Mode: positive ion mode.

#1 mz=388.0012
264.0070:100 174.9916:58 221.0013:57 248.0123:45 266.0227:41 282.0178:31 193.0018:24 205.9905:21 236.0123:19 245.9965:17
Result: Reads as iron adduct ion (FeC18H10N3O4+). This scan alone may not settle the call. Energy setting: 25.

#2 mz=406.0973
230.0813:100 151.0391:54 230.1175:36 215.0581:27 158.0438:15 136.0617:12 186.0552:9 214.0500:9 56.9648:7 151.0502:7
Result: Likely S-N6-succinyladenosine, O=C(O)CC(Nc1ncnc2c1ncn2C1OC(CO)C(O)C1O)C(=O)O (C14H17N5O8, [M+Na]+). Likely class: Purine nucleosides. This scan alone may not settle the call. Energy setting: 60.
Chance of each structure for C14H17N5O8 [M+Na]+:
  S-N6-succinyladenosine, O=C(O)CC(Nc1ncnc2c1ncn2C1OC(CO)C(O)C1O)C(=O)O, p=82%
  none of these, p=18%
Peak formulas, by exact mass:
  136.0617 = C5H6N5+ protonated adenine
  151.0391 = C8H7O3+
  151.0502 = C7H7N2O2+
  158.0438 = C5H5N5Na+
  186.0552 = C11H8NO2+
  214.0500 = C12H8NO3+
  230.1175 = C12H14N4O+•

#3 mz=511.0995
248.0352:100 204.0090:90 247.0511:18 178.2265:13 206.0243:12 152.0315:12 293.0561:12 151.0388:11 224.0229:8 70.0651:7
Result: Fragments with one fitting formula: 151.0388 C8H7O3+, 70.0651 C4H8N+. Candidate ion formulas, none certain: C16H25N4O11P2+ 0.19. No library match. Energy setting: 60.

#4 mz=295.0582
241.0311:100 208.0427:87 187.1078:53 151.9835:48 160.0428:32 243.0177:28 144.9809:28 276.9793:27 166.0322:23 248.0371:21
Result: No confident formula. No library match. Energy setting: 15.

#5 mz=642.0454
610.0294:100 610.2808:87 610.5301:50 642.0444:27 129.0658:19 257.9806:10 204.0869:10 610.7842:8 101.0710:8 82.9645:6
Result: Fragments with one fitting formula: 129.0658 C5H9N2O2+, 101.0710 C4H9N2O+. No confident formula. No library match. Energy setting: 15.

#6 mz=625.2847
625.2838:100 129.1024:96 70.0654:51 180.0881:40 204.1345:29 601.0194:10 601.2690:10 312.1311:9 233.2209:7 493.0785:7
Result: Fragments with one fitting formula: 129.1024 C6H13N2O+, 70.0654 C4H8N+. No confident formula. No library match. Energy setting: 25.

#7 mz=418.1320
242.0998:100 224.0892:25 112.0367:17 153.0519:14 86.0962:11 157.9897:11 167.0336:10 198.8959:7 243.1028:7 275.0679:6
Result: Ion formula probably C15H25NNaO11+. Energy setting: 50.
Peak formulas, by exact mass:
  86.0962 = C5H12N+
  112.0367 = C3H7NNaO2+
  153.0519 = C6H10NaO3+
  167.0336 = C8H7O4+
  224.0892 = C9H15NNaO4+
  242.0998 = C9H17NNaO5+

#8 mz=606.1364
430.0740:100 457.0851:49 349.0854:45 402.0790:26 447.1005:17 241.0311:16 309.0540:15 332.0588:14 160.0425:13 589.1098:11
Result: Likely formula C22H31N5O9S3 ([M+H]+, ion C22H32N5O9S3+). Likely class: Carboxylic acids and derivatives. This scan alone may not settle the call. Energy setting: 20.
Chance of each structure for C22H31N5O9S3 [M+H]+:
  CC1(C)SC(C(NC(=O)C(N)c2ccc(O)cc2)C(=O)NC(CSSCC(N)C(=O)O)C(=O)O)NC1C(=O)O (in silico), p=17%
  none of these, p=83%
Peak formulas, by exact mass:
  160.0425 = C6H10NO2S+
  402.0790 = C15H20N3O6S2+
  447.1005 = C16H23N4O7S2+
  457.0851 = C17H21N4O7S2+
  589.1098 = C22H29N4O9S3+ loss of NH3

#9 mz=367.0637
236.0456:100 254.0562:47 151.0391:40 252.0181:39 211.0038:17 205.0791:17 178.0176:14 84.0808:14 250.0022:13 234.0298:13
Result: Fragments with one fitting formula: 84.0808 C5H10N+. No confident formula. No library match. Energy setting: 50.

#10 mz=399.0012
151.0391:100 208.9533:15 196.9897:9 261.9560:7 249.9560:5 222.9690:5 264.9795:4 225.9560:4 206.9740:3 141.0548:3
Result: Candidate ion formulas, none certain: C10H12ClN4O9S+ 0.25. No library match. Energy setting: 50.

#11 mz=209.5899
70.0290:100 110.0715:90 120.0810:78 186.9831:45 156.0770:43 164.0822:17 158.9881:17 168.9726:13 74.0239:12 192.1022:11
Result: No confident formula. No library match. Energy setting: 20.

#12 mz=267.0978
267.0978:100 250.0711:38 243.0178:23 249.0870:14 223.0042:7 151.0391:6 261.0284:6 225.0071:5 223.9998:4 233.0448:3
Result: Ion formula probably C12H15N2O5+. Energy setting: 10.
Peak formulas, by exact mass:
  151.0391 = C8H7O3+
  249.0870 = C12H13N2O4+ loss of H2O
  250.0711 = C12H12NO5+ loss of NH3
  267.0978 = precursor

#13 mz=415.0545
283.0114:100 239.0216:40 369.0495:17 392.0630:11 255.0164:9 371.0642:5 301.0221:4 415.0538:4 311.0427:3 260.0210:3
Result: Mass differences fit CH2O2 to 369.0495, C5H8O4 to 283.0114, C6H8O6 to 239.0216. Candidate ion formulas, none certain: C16H16ClN2O9+ 0.48; C20H12N2NaO7+ 0.09. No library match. Energy setting: 20.

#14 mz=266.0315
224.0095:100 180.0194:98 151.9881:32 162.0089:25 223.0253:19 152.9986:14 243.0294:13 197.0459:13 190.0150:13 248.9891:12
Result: Mass differences fit HNCO to 223.0253. No confident formula. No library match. Energy setting: 20.

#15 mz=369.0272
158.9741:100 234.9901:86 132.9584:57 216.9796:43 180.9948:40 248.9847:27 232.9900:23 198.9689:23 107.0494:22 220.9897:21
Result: Fragments with one fitting formula: 107.0494 C7H7O+. No confident formula. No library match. Energy setting: 40.

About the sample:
Source given for the study: Homo sapiens
Study: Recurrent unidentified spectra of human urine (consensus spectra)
